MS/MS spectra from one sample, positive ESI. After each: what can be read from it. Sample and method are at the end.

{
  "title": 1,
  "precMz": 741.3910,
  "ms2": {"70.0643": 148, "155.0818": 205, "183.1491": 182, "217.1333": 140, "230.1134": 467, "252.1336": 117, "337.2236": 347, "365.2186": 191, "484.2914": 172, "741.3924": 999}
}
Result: Likely formula C36H52N8O9 ([M+H]+, ion C36H53N8O9+). (p = 0.88). Retention 5.5 min.
Ranked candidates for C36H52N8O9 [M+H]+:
  0.47 CCC(C)C(NC(=O)C1CCCN1C(=O)CNC(=O)C1CCCN1C(=O)C(N)Cc1ccccc1)C(=O)N1CCCC1C(=O)NC(CC(N)=O)C(=O)O
  0.53 other

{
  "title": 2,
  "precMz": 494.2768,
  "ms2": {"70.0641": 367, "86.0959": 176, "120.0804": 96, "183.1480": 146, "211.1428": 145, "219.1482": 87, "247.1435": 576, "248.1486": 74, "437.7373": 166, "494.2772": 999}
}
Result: Low-mass fragments fit 120.0804 C8H10N+, 86.0959 C5H12N+, 70.0641 C4H8N+. Commonly read as 120.0804 (phenylalanine immonium), 86.0959 (leucine or isoleucine immonium), 70.0641 (proline immonium), though other structures fit. Ranked ion formulas (unconfirmed): C32H36N3O2+, score 0.26. Retention 5.4 min.

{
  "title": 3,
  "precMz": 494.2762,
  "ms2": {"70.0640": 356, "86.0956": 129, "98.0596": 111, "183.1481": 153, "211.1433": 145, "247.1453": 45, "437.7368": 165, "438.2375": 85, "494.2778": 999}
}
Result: Low-mass fragments fit 98.0596 C5H8NO+, 86.0956 C5H12N+, 70.0640 C4H8N+. Commonly read as 86.0956 (leucine or isoleucine immonium), 70.0640 (proline immonium), though other structures fit. Retention 5.5 min.

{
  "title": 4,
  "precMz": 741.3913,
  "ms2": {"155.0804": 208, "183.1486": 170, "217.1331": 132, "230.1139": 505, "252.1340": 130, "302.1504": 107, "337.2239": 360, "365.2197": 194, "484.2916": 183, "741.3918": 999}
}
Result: Assigned ions: 365.2197 C23H29N2O2+, 230.1139 C10H12N7+, 183.1486 C10H19N2O+, 155.0804 C7H11N2O2+. Likely formula C36H52N8O9 ([M+H]+, ion C36H53N8O9+). (p = 0.88). Retention 5.5 min.
Ranked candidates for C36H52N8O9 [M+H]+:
  0.47 CCC(C)C(NC(=O)C1CCCN1C(=O)CNC(=O)C1CCCN1C(=O)C(N)Cc1ccccc1)C(=O)N1CCCC1C(=O)NC(CC(N)=O)C(=O)O
  0.53 other

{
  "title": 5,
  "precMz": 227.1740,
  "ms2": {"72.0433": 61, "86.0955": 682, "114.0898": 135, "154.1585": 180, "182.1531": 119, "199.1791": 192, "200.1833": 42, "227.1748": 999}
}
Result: Neutral losses: CO to 199.1791, CH3NO to 182.1531. Fragment formulas: 199.1791 C11H23N2O+, 86.0955 C5H12N+. [M+H]+ of C12H22N2O2; a weak lead is Cyclo(L-leucyl-leucyl), CC(C)CC1NC(=O)C(CC(C)C)NC1=O or something close to it. (p = 0.51). Retention 5.6 min.
Ranked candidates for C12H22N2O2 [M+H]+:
  0.51 Cyclo(L-leucyl-leucyl), CC(C)CC1NC(=O)C(CC(C)C)NC1=O
  0.04 Cyclo-(Leu-Ile), CCC(C)C1N=C(O)C(CC(C)C)N=C1O
  0.45 other

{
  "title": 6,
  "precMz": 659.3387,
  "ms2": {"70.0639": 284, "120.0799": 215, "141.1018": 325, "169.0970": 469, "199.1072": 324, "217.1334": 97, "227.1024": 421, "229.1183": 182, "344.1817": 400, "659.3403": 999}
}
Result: Low-mass fragments fit 141.1018 C7H13N2O+, 120.0799 C8H10N+. Commonly read as 120.0799 (phenylalanine immonium), though other structures fit. Retention 5.5 min.

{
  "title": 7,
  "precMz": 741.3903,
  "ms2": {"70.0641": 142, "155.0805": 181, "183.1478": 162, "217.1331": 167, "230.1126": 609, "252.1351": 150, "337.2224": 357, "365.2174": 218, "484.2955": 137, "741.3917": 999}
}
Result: Peaks explained: 484.2955 C19H42N5O9+, 337.2224 C17H29N4O3+, 217.1331 C13H17N2O+, 183.1478 C10H19N2O+, 155.0805 C7H11N2O2+, 70.0641 C4H8N+. Likely formula C36H52N8O9 ([M+H]+, ion C36H53N8O9+). (p = 0.87). Retention 5.4 min.
Ranked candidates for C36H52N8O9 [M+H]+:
  0.47 CCC(C)C(NC(=O)C1CCCN1C(=O)CNC(=O)C1CCCN1C(=O)C(N)Cc1ccccc1)C(=O)N1CCCC1C(=O)NC(CC(N)=O)C(=O)O
  0.53 other

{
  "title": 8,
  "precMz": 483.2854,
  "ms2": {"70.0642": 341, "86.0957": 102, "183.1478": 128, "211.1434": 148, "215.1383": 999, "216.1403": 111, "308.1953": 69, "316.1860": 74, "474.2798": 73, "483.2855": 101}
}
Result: Low-mass fragments fit 86.0957 C5H12N+, 70.0642 C4H8N+. Commonly read as 70.0642 (proline immonium), though other structures fit. Retention 5.4 min.

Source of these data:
Organism or sample type: Burkholderia
MS platform: impact
Medium: LB
Time: 48 h
Strain: Burkholderia multivorans ATCC 17616
Extract: ethyl acetate
Project: Burkholderia trimethoprim LB
